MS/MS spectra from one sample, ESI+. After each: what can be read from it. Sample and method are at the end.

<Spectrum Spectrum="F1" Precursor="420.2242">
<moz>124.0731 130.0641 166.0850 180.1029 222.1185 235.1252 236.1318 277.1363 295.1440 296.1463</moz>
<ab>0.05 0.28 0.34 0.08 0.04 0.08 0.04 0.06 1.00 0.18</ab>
<label>"" "C9H8N+" "C9H12NO2+" "C10H14NO2+" "" "C16H15N2+" "" "C18H17N2O+" "C18H19N2O2+" ""</label>
</Spectrum>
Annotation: Ion formula probably C25H30N3O3+. (p = 0.61). Observed at 5.4 min.

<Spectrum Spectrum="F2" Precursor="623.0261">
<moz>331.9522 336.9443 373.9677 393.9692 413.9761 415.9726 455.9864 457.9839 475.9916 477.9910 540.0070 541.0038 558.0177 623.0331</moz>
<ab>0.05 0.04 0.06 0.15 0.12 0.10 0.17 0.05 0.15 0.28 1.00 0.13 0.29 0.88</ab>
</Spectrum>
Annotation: Likely inorganic or metal-containing ion. (p = 0.80). Observed at 8.0 min.

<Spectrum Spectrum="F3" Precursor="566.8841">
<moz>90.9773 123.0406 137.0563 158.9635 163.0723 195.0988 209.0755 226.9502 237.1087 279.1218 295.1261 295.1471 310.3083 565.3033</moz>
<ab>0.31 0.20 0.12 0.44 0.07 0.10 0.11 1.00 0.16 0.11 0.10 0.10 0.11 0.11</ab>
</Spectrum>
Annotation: Likely inorganic or metal-containing ion. A better scan would help confirm this. (p = 0.78). Observed at 11.0 min.

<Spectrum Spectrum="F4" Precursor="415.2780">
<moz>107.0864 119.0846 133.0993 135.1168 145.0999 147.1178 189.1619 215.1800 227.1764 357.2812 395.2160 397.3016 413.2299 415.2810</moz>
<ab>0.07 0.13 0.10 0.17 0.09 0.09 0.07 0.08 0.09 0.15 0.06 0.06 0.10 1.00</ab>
<label>"C8H11+" "" "" "C10H15+" "" "C11H15+" "" "C16H23+" "" "C24H37O2+ loss of H3NaO2" "" "" "" "precursor"</label>
</Spectrum>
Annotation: Ion formula probably C24H40NaO4+. (p = 0.69). Observed at 6.3 min.

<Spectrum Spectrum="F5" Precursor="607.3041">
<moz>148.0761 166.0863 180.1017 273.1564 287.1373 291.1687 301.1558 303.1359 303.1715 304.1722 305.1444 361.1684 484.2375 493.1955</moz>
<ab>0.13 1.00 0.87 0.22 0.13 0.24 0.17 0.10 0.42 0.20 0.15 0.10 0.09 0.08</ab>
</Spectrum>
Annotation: Ion formula probably C30H48NaO11+. Another ion of the same compound would help confirm this. Much of the strong signal is not assigned to this ion. Observed at 5.0 min.

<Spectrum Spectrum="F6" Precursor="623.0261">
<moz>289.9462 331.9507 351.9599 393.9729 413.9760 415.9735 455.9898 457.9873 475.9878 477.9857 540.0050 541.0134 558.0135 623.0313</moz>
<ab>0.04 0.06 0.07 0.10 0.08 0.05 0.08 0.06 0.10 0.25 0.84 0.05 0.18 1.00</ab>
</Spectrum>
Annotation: Likely inorganic or metal-containing ion. (p = 0.80). Observed at 7.0 min.

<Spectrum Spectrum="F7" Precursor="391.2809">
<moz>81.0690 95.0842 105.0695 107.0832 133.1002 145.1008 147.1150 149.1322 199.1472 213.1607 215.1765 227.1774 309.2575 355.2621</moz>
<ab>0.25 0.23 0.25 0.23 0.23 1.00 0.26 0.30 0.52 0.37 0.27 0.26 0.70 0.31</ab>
<label>"C6H9+" "C7H11+" "C8H9+" "" "C10H13+" "C11H13+" "C11H15+" "C11H17+" "C15H19+" "" "" "C17H23+" "C23H33+ loss of CH6O4" "C24H35O2+ loss of 2 H2O"</label>
</Spectrum>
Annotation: [M+H]+ of C24H38O4; best candidate, uncertain: 12-Ketolithocholic acid, CC(CCC(=O)O)C1CCC2C3CCC4CC(O)CCC4(C)C3CC(=O)C12C. Class: Steroids and steroid derivatives. (p = 0.55). Observed at 6.0 min.
Structure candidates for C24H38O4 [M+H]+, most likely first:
- 0.55 12-Ketolithocholic acid, CC(CCC(=O)O)C1CCC2C3CCC4CC(O)CCC4(C)C3CC(=O)C12C
- 0.05 CC(CC(O)C(=O)O)C1CCC2C3CCC4CCCCC4(C)C3CC(=O)C12C
- 0.04 7beta-Hydroxy-12-oxo-5beta-cholan-24-oic Acid, CC(CCC(=O)O)C1CCC2C3C(O)CC4CCCCC4(C)C3CC(=O)C12C
- 0.36 not listed

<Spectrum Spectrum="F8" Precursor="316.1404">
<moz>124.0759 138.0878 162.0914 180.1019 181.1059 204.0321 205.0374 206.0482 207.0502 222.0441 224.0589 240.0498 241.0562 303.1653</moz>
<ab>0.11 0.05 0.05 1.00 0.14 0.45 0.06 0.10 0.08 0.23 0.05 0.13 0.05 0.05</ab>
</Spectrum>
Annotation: Probably not a sample metabolite as such: calcium adduct ion, CaC13H26NO5+. (p = 0.51). Observed at 5.7 min.

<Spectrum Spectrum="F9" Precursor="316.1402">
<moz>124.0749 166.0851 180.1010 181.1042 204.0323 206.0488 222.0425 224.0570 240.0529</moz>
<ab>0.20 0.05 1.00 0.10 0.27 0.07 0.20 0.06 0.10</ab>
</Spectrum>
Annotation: Probably not a sample metabolite as such: calcium adduct ion, CaC13H26NO5+. (p = 0.51). Observed at 5.7 min.

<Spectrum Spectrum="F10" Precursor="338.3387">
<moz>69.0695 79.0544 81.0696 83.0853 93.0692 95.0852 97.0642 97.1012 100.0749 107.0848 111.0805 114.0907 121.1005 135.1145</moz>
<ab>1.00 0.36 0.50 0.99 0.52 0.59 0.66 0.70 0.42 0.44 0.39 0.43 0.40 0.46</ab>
<label>"C5H9+" "C6H7+" "C6H9+" "C6H11+" "C7H9+" "C7H11+" "C6H9O+" "C7H13+" "C5H10NO+" "C8H11+" "C7H11O+" "C6H12NO+" "C9H13+" ""</label>
</Spectrum>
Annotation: Ion formula probably C22H44NO+. (p = 0.80). Observed at 9.9 min.

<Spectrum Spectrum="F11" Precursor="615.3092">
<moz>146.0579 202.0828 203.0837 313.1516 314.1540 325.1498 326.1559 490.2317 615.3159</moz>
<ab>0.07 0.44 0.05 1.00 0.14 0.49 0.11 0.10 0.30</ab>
<label>"C7H9NNaO+" "" "" "" "" "" "" "" "precursor"</label>
</Spectrum>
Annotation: Likely Urobilinogen, CCC1=C(C)C(Cc2[nH]c(Cc3[nH]c(CC4NC(=O)C(C)=C4CC)c(C)c3CCC(=O)O)c(CCC(=O)O)c2C)NC1=O (C33H44N4O6, [M+Na]+). Class: Tetrapyrroles and derivatives. (p = 0.72). Observed at 5.6 min.
Structure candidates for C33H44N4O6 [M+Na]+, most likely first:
- 0.72 Urobilinogen, CCC1=C(C)C(Cc2[nH]c(Cc3[nH]c(CC4NC(=O)C(C)=C4CC)c(C)c3CCC(=O)O)c(CCC(=O)O)c2C)NC1=O
- 0.08 CCC1=C(C)C(Cc2[nH]c(Cc3[nH]c(CC4NC(=O)C(CC)=C4C)c(C)c3CCC(=O)O)c(CCC(=O)O)c2C)NC1=O
- 0.20 not listed

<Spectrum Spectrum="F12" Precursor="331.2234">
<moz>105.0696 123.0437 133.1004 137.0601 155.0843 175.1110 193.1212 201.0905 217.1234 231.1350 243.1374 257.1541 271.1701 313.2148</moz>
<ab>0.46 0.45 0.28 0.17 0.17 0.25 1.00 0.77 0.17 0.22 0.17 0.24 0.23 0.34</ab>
<label>"C8H9+" "C7H7O2+" "C10H13+" "C8H9O2+" "C12H11+" "C12H15O+" "C12H17O2+" "C13H13O2+" "C14H17O2+" "" "C16H19O2+ loss of C5H12O" "C17H21O2+ loss of C4H10O" "C18H23O2+ loss of C3H8O" "C21H29O2+ loss of H2O"</label>
</Spectrum>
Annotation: [M+H]+ of C21H30O3; a weak lead is 11-Hydroxy-THC, CCCCCc1cc(O)c2c(c1)OC(C)(C)C1CCC(CO)=CC21 or something close to it. (p = 0.58). Observed at 6.9 min.
Structure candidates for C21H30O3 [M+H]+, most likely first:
- 0.14 11-Hydroxy-THC, CCCCCc1cc(O)c2c(c1)OC(C)(C)C1CCC(CO)=CC21
- 0.13 7-Hydroxycannabidiol, C=C(C)C1CCC(CO)=CC1c1c(O)cc(CCCCC)cc1O
- 0.09 8-Hydroxy-delta-9-THC, CCCCCc1cc(O)c2c(c1)OC(C)(C)C1CC(O)C(C)=CC21
- 0.07 6beta-hydroxycannabidiol, C=C(C)C1CC(O)C(C)=CC1c1c(O)cc(CCCCC)cc1O
- 0.03 CCCCCc1cc(O)c2c(c1)OC(C)(C)C1CC=C(C)C(O)C21
- 0.54 not listed

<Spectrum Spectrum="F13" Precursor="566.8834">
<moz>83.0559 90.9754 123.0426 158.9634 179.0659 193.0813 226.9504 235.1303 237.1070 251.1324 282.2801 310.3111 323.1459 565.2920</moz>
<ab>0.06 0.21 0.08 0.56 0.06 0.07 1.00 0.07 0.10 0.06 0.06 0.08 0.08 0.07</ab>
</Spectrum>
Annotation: Likely inorganic or metal-containing ion. (p = 0.80). Observed at 11.2 min.

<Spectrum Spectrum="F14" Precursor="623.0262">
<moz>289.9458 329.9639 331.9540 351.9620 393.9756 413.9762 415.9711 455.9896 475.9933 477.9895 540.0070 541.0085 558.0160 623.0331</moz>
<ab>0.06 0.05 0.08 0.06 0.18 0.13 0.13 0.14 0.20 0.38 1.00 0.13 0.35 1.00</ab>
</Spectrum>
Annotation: Likely inorganic or metal-containing ion. A better scan would help confirm this. (p = 0.78). Observed at 6.4 min.

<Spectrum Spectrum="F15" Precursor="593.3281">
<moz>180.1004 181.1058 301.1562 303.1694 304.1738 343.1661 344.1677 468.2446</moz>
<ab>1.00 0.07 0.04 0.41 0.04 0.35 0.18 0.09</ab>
<label>"" "" "" "" "" "" "" "C26H34N3O5+"</label>
</Spectrum>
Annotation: [M+H]+ of C33H44N4O6; best candidate, uncertain: Urobilinogen, CCC1=C(C)C(Cc2[nH]c(Cc3[nH]c(CC4NC(=O)C(C)=C4CC)c(C)c3CCC(=O)O)c(CCC(=O)O)c2C)NC1=O. Class: Tetrapyrroles and derivatives. (p = 0.64). Observed at 5.6 min.
Structure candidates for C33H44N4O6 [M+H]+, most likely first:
- 0.64 Urobilinogen, CCC1=C(C)C(Cc2[nH]c(Cc3[nH]c(CC4NC(=O)C(C)=C4CC)c(C)c3CCC(=O)O)c(CCC(=O)O)c2C)NC1=O
- 0.06 CCC1=C(C)C(Cc2[nH]c(Cc3[nH]c(CC4NC(=O)C(CC)=C4C)c(C)c3CCC(=O)O)c(CCC(=O)O)c2C)NC1=O
- 0.30 not listed

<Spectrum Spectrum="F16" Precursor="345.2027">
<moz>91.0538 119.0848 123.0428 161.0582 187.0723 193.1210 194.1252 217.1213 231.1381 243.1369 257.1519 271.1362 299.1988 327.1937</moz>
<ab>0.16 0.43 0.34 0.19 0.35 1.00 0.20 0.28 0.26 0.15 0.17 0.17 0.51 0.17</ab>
<label>"C7H7+" "C9H11+" "C7H7O2+" "C10H9O2+" "" "C12H17O2+" "" "C14H17O2+" "C15H19O2+" "C16H19O2+" "C17H21O2+ loss of C4H8O2" "" "C20H27O2+ loss of CH2O2" "C21H27O3+ loss of H2O"</label>
</Spectrum>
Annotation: [M+H]+ of C21H28O4; best candidate, uncertain: 11-Nor-9-carboxy-.DELTA.9-THC, CCCCCc1cc(O)c2c(c1)OC(C)(C)C1CCC(C(=O)O)=CC21. (p = 0.64). Observed at 7.0 min.
Structure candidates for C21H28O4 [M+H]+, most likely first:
- 0.64 11-Nor-9-carboxy-.DELTA.9-THC, CCCCCc1cc(O)c2c(c1)OC(C)(C)C1CCC(C(=O)O)=CC21
- 0.19 C=C(C)C1CCC(C(=O)O)=CC1c1c(O)cc(CCCCC)cc1O
- 0.17 not listed

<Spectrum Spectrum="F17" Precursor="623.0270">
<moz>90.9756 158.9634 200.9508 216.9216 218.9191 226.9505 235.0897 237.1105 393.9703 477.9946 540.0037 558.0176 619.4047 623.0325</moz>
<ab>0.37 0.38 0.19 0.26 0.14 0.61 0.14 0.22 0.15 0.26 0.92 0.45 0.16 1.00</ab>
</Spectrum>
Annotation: Likely inorganic or metal-containing ion. A better scan would help confirm this. (p = 0.78). Observed at 10.7 min.

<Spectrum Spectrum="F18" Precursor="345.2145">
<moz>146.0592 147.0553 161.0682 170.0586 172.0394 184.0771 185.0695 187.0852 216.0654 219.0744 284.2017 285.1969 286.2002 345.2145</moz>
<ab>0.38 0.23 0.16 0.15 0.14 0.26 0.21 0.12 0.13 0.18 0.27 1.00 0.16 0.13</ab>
<label>"C9H8NO+" "C8H7N2O+" "" "C11H8NO+" "C10H6NO2+" "C12H10NO+" "C11H9N2O+" "C11H11N2O+" "C12H10NO3+" "C11H11N2O3+" "C19H26NO+ loss of CH3NO2" "C18H25N2O+ loss of C2H4O2" "" "precursor"</label>
</Spectrum>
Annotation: Likely formula C20H28N2O3 ([M+H]+, ion C20H29N2O3+). (p = 0.82). Observed at 5.6 min.

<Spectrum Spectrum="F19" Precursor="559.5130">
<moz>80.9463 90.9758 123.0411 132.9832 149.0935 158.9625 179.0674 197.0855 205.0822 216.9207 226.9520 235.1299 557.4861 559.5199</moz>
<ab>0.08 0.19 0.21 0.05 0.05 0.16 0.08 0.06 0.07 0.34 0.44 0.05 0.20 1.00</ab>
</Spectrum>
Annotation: Likely inorganic or metal-containing ion. A better scan would help confirm this. (p = 0.51). Observed at 10.8 min.

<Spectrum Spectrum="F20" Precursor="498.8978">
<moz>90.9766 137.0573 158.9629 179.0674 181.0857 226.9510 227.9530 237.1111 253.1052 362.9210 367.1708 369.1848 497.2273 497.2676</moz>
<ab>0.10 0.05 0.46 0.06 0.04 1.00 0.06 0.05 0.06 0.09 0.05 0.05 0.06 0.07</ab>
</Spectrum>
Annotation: Likely inorganic or metal-containing ion. (p = 0.80). Observed at 11.2 min.

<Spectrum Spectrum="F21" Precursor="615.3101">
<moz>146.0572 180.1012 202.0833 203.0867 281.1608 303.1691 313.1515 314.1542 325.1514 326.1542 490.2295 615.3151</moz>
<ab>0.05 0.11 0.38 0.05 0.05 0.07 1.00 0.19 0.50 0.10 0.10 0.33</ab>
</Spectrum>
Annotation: [M+Na]+ of C33H44N4O6; best candidate, uncertain: Urobilinogen, CCC1=C(C)C(Cc2[nH]c(Cc3[nH]c(CC4NC(=O)C(C)=C4CC)c(C)c3CCC(=O)O)c(CCC(=O)O)c2C)NC1=O. (p = 0.56). Observed at 5.7 min.
Structure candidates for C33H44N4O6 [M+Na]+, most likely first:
- 0.56 Urobilinogen, CCC1=C(C)C(Cc2[nH]c(Cc3[nH]c(CC4NC(=O)C(C)=C4CC)c(C)c3CCC(=O)O)c(CCC(=O)O)c2C)NC1=O
- 0.16 CCC1=C(C)C(Cc2[nH]c(Cc3[nH]c(CC4NC(=O)C(CC)=C4C)c(C)c3CCC(=O)O)c(CCC(=O)O)c2C)NC1=O
- 0.28 not listed

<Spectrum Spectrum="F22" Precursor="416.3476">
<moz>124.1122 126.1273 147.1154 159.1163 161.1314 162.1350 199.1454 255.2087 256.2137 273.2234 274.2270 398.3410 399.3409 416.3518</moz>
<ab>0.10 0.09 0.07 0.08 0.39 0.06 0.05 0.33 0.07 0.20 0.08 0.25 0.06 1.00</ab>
<label>"C8H14N+" "C8H16N+" "C11H15+" "C12H15+" "C12H17+" "" "" "C19H27+" "" "C19H29O+" "" "C27H44NO+ loss of H2O" "" "precursor"</label>
</Spectrum>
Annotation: Likely Tomatidine, CC1CCC2(NC1)OC1CC3C4CCC5CC(O)CCC5(C)C4CCC3(C)C1C2C (C27H45NO2, [M+H]+). Class: Steroids and steroid derivatives. (p = 0.87). Observed at 5.3 min.
Structure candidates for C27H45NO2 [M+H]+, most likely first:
- 0.87 Tomatidine, CC1CCC2(NC1)OC1CC3C4CCC5CC(O)CCC5(C)C4CCC3(C)C1C2C
- 0.13 not listed

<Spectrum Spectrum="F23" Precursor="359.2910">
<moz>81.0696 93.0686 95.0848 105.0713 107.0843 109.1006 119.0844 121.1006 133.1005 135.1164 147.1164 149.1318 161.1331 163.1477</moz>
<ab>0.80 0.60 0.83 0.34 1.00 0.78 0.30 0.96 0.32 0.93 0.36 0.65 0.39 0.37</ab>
<label>"C6H9+" "C7H9+" "C7H11+" "C8H9+" "C8H11+" "C8H13+" "C9H11+" "C9H13+" "C10H13+" "C10H15+" "C11H15+" "C11H17+" "C12H17+" "C12H19+"</label>
</Spectrum>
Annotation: [M+H-H2O]+ of C24H40O3; best candidate, uncertain: Lithocholic acid, CC(CCC(=O)O)C1CCC2C3CCC4CC(O)CCC4(C)C3CCC12C. Class: Steroids and steroid derivatives. (p = 0.60). Observed at 7.3 min.
Structure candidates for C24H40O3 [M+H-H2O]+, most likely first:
- 0.60 Lithocholic acid, CC(CCC(=O)O)C1CCC2C3CCC4CC(O)CCC4(C)C3CCC12C
- 0.04 CC(CCC(=O)O)C1CCC2C3CCC4CCCC(O)C4(C)C3CCC12C
- 0.03 7alpha-Hydroxy-5beta-cholan-24-oic Acid, CC(CCC(=O)O)C1CCC2C3C(O)CC4CCCCC4(C)C3CCC12C
- 0.33 not listed

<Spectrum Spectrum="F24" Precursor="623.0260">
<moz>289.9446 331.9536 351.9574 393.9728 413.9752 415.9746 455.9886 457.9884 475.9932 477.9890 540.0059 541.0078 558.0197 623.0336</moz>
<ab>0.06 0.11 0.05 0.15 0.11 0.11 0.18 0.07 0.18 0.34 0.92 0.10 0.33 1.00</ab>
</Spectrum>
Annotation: Likely inorganic or metal-containing ion. (p = 0.80). Observed at 5.4 min.

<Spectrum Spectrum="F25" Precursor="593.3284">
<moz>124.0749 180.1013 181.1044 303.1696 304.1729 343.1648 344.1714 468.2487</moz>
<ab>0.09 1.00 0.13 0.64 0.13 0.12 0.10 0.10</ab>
<label>"C7H10NO+" "C10H14NO2+" "" "" "" "" "" ""</label>
</Spectrum>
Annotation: Ion formula probably C33H45N4O6+. A better scan would help confirm this. (p = 0.67). Observed at 5.7 min.
Structure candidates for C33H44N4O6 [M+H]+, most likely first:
- 0.43 Urobilinogen, CCC1=C(C)C(Cc2[nH]c(Cc3[nH]c(CC4NC(=O)C(C)=C4CC)c(C)c3CCC(=O)O)c(CCC(=O)O)c2C)NC1=O
- 0.04 CCC1=C(C)C(Cc2[nH]c(Cc3[nH]c(CC4NC(=O)C(CC)=C4C)c(C)c3CCC(=O)O)c(CCC(=O)O)c2C)NC1=O
- 0.53 not listed

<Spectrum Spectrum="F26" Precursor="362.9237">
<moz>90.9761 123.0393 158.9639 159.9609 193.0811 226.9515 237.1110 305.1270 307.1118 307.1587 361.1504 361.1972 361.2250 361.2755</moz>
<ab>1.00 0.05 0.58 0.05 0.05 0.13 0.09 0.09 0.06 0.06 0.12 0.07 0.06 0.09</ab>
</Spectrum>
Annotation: Likely inorganic or metal-containing ion. (p = 0.80). Observed at 11.2 min.

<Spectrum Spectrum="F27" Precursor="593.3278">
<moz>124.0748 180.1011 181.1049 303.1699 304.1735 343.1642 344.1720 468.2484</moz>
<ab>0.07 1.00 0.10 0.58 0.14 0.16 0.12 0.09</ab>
<label>"C7H10NO+" "C10H14NO2+" "" "C17H23N2O3+" "" "" "" ""</label>
</Spectrum>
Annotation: [M+H]+ of C33H44N4O6; best candidate, uncertain: Urobilinogen, CCC1=C(C)C(Cc2[nH]c(Cc3[nH]c(CC4NC(=O)C(C)=C4CC)c(C)c3CCC(=O)O)c(CCC(=O)O)c2C)NC1=O. Class: Tetrapyrroles and derivatives. A better scan would help confirm this. (p = 0.58). Observed at 5.6 min.
Structure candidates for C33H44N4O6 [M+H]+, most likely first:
- 0.58 Urobilinogen, CCC1=C(C)C(Cc2[nH]c(Cc3[nH]c(CC4NC(=O)C(C)=C4CC)c(C)c3CCC(=O)O)c(CCC(=O)O)c2C)NC1=O
- 0.05 CCC1=C(C)C(Cc2[nH]c(Cc3[nH]c(CC4NC(=O)C(CC)=C4C)c(C)c3CCC(=O)O)c(CCC(=O)O)c2C)NC1=O
- 0.37 not listed

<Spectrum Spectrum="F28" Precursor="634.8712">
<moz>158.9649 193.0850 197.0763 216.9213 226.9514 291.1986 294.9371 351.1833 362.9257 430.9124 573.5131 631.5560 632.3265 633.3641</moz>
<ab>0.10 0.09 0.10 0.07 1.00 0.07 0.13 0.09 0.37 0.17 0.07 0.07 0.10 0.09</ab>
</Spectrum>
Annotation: Likely inorganic or metal-containing ion. A better scan would help confirm this. (p = 0.73). Observed at 11.2 min.

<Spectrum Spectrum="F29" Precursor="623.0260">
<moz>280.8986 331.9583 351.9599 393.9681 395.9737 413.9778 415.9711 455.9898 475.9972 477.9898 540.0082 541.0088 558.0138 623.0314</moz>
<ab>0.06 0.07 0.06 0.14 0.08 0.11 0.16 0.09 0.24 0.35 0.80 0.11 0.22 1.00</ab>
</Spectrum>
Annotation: Likely inorganic or metal-containing ion. (p = 0.80). Observed at 9.1 min.

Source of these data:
Sample origin: Homo sapiens
Acquired on: maXis
Preparation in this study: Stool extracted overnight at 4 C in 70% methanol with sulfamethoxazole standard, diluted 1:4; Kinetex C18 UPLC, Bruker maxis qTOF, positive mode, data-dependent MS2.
Sample: clinical group: ulcerative colitis; material: feces
Title: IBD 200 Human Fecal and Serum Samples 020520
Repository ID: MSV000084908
